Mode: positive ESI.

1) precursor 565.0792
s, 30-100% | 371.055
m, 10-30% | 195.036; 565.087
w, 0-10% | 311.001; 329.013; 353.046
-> Ranked ion formulas (unconfirmed): C17H26O19P+ (score 0.12, explains 94%). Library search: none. Elutes at 8.2 min.

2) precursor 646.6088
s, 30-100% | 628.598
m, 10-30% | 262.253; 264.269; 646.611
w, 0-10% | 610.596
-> The ion is C42H80NO3+. This scan alone may not settle the call. Elutes at 8.2 min.

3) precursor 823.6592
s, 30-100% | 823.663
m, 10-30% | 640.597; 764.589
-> Mass differences fit C3H9N to 764.589. Lipid SM 41:1;O2 (C46H93N2O6P, [M+Na]+); chains and positions are not fixed. Estimated probability 0.95. Elutes at 8.2 min.

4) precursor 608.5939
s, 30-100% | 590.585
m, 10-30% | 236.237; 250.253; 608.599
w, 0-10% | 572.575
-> Mass differences fit H2O to 590.585. Tentatively the lipid Cer 39:1;O2 (C39H77NO3, [M+H]+). Estimated probability 0.62. Elutes at 8.3 min.

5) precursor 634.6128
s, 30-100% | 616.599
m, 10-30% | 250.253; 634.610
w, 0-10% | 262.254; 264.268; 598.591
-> Ion C41H80NO3+, likely [M+H]+ of C41H79NO3; structure open. Class: Sphingolipids. Estimated probability 0.99. Elutes at 8.3 min.

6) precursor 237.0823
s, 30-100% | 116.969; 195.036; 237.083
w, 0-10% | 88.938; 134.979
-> Reads as calcium adduct ion (CaC8H21O3S+). Estimated probability 0.93. Elutes at 8.4 min.

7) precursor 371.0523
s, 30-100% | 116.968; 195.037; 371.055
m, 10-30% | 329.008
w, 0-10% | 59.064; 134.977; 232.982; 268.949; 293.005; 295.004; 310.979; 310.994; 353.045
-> Reads as metal adduct ion. Estimated probability 0.78. Elutes at 8.4 min.

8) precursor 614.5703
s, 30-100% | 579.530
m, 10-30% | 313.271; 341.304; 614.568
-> The ion is C37H76NO5+. This scan alone may not settle the call. Elutes at 8.5 min.

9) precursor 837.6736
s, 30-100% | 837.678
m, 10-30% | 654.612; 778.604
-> Mass differences fit C3H9N to 778.604. The ion is C47H95N2NaO6P+. This scan alone may not settle the call. Elutes at 8.5 min.

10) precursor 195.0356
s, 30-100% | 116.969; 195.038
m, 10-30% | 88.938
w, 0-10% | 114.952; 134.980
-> Reads as inorganic or metal-containing ion. Estimated probability 0.80. Elutes at 8.7 min.

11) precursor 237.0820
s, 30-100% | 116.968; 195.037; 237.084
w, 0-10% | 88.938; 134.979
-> Reads as calcium adduct ion (CaC8H21O3S+). Estimated probability 0.93. Elutes at 8.7 min.

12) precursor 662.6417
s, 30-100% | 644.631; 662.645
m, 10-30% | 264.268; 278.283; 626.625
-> Mass differences fit 2 H2O to 626.625. Tentatively the lipid Cer 43:2;O2 (C43H83NO3, [M+H]+). Estimated probability 0.58. Elutes at 8.7 min.

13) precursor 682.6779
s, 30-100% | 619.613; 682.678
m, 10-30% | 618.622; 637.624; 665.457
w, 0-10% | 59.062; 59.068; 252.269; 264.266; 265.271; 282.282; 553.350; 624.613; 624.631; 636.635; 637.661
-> Mass differences fit CH3NO to 637.661, C2H7N to 637.624. No formula scored well. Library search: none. Elutes at 8.7 min.

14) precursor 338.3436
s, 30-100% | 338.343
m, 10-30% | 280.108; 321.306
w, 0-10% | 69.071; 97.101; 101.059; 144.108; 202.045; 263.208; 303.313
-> Small ions: 97.101 C7H13+, 69.071 C5H9+. No formula scored well. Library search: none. Elutes at 8.8 min.

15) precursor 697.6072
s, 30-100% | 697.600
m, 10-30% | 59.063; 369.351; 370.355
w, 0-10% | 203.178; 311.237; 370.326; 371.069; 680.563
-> Reads as inorganic or metal-containing ion. This scan alone may not settle the call. Estimated probability 0.78. Elutes at 8.8 min.

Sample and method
Species: Homo sapiens
Run details: clinical group: stopped therapy within 6 months due to arthralgia; time: 3 months; material: serum; method: positive mode; treatment: aromatase inhibitor therapy
Data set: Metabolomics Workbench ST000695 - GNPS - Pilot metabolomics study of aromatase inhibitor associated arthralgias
